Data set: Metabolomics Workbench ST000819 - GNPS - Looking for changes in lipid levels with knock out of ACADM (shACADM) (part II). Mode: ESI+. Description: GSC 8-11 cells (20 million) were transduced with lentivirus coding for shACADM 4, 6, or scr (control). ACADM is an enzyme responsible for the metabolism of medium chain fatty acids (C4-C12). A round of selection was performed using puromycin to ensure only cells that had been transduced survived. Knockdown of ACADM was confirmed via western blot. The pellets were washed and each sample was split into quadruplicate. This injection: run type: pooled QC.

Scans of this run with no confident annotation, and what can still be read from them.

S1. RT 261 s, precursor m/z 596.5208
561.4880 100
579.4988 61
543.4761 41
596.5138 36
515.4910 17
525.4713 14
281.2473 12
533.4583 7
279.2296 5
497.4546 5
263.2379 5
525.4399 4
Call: Ion formula probably C36H70NO5+. Estimated probability 0.76.
Fragment ions: 263.2379 C18H31O+ | 281.2473 C18H33O2+ | 497.4546 C31H61O4+ (loss of C5H9NO) | 533.4583 C34H61O4+ (loss of C2H9NO) | 543.4761 C36H63O3+ (loss of 2 H2O + NH3) | 561.4880 C36H65O4+ (loss of H2O + NH3) | 579.4988 C36H67O5+ (loss of NH3)

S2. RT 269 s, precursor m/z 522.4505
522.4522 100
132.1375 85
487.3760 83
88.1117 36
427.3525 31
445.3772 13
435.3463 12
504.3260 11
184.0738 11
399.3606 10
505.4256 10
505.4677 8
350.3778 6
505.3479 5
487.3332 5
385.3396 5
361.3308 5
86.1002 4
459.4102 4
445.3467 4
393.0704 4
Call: Losses from the precursor: NH3 to 505.4256. By mass alone: 132.1375 C7H18NO+, 88.1117 C5H14N+.

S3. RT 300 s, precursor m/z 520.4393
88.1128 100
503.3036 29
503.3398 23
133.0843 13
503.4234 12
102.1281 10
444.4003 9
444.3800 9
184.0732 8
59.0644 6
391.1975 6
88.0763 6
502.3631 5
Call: By mass alone: 102.1281 C6H16N+, 88.1128 C5H14N+, 88.0763 C4H10NO+.

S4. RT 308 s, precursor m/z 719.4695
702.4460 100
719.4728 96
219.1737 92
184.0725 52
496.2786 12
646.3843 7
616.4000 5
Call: Losses from the precursor: NH3 to 702.4460. Formula candidates: C40H64N4NaO6+ 0.10.

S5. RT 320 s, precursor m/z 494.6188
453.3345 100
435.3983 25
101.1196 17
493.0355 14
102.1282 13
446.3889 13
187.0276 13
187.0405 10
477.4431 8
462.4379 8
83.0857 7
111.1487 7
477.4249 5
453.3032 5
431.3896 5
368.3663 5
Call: By mass alone: 102.1282 C6H16N+, 83.0857 C6H11+.

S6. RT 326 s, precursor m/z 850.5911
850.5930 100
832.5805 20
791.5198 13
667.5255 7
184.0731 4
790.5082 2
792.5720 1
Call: Ion formula probably C48H85NO9P+. Likely class: Glycerophospholipids. Estimated probability 0.87.
Fragment ions: 184.0731 C5H15NO4P+ | 791.5198 C45H76O9P+ (loss of C3H9N) | 850.5930 C48H85NO9P+ precursor

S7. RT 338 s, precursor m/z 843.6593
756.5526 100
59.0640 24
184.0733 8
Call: Ion formula probably C47H92N2O8P+. Likely class: Glycerophospholipids. Estimated probability 0.68.
Fragment ions: 184.0733 C5H15NO4P+ | 756.5526 C42H79NO8P+ (loss of C5H13N)

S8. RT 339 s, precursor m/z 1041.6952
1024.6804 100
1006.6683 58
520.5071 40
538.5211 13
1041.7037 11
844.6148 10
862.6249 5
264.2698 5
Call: C52H101N2O18+; most likely C52H97NO18 as [M+NH4]+. No structure assigned. Likely class: Sphingolipids. Estimated probability 0.98.
Fragment ions: 264.2698 C18H34N+ | 844.6148 C46H86NO12+ (loss of C6H15NO6) | 862.6249 C46H88NO13+ (loss of C6H13NO5) | 1006.6683 C52H96NO17+ (loss of H2O + NH3) | 1024.6804 C52H98NO18+ (loss of NH3) | 1041.7037 C52H101N2O18+ precursor
Possible structures for C52H97NO18 [M+NH4]+ (probability): CCCCCCCCCCCCCC=CC(O)C(COC1OC(CO)C(OC2OC(CO)C(OC3OC(CO)C(O)C(O)C3O)C(O)C2O)C(O)C1O)NC(=O)CCCCCCCCCCCCCCC 30% | iGb3Cer d18:0/16:1, CCCCCCCCCC=CCCCCC(=O)NC(COC1OC(CO)C(OC2OC(CO)C(O)C(OC3OC(CO)C(O)C(O)C3O)C2O)C(O)C1O)C(O)CCCCCCCCCCCCCCC 9% | CCCCCCCCCCCCCC=CC(O)C(COC1OC(COC2OC(COC3OC(CO)C(O)C(O)C3O)C(O)C(O)C2O)C(O)C(O)C1O)NC(=O)CCCCCCCCCCCCCCC 6% | CCCCCCCCCCC=CCCCCCCCCCCCC(=O)NC(COC1OC(CO)C(OC2OC(CO)C(OC3OC(CO)C(O)C(O)C3O)C(O)C2O)C(O)C1O)C(O)CCCCCCC 3% | none of these 52%

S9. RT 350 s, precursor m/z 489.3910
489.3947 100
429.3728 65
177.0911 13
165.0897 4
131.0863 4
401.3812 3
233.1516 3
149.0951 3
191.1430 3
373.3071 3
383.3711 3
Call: Losses from the precursor: C2H4O2 to 429.3728. By mass alone: 131.0863 C10H11+.

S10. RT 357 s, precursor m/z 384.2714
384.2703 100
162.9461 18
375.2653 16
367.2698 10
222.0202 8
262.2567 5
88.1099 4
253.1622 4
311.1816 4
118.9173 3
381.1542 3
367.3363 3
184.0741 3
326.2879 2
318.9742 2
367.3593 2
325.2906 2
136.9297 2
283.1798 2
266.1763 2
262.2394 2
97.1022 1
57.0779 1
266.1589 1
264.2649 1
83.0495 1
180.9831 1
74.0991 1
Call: By mass alone: 97.1022 C7H13+, 83.0495 C5H7O+.

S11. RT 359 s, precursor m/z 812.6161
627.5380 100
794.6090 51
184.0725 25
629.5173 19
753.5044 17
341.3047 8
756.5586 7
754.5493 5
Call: Ion formula probably C46H87NO8P+. Estimated probability 0.70.
Fragment ions: 184.0725 C5H15NO4P+ | 341.3047 C21H41O3+ | 756.5586 C42H79NO8P+ (loss of C4H8) | 794.6090 C46H85NO7P+ (loss of H2O)

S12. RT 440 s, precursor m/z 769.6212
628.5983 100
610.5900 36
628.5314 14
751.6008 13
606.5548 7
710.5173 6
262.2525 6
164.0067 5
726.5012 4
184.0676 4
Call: Tentatively the lipid PE-Cer 42:3;O2 (C44H85N2O6P, [M+H]+). Estimated probability 0.56.
Fragment ions: 262.2525 C18H32N+

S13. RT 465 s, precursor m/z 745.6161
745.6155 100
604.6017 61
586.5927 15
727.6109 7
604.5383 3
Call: Losses from the precursor: H2O to 727.6109, C2H8NO4P to 604.6017.

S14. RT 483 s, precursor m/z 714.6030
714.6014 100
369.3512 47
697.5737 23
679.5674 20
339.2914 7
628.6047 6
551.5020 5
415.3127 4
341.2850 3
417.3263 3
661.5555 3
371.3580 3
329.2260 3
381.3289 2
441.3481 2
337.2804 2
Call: Ion formula probably C45H80NO5+.
Fragment ions: 329.2260 C25H29+ | 339.2914 C21H39O3+ | 341.2850 C24H37O+ | 369.3512 C27H45+ | 551.5020 C35H67O4+ (loss of C10H13NO) | 628.6047 C42H78NO2+ (loss of C3H2O3) | 661.5555 C45H73O3+ (loss of 2 H2O + NH3) | 679.5674 C45H75O4+ (loss of H2O + NH3) | 697.5737 C45H77O5+ (loss of NH3) | 714.6014 C45H80NO5+ precursor

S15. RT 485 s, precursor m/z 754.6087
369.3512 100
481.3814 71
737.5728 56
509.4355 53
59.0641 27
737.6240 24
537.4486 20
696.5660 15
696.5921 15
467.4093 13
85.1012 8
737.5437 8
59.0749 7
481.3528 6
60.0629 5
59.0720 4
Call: Formula candidates: C44H85NO6P+ 0.59. Under C44H85NO6P+: peaks explained: 696.5660 C41H79NO5P+, 481.3814 C29H54O3P+, 369.3512 C27H45+, 85.1012 C6H13+.
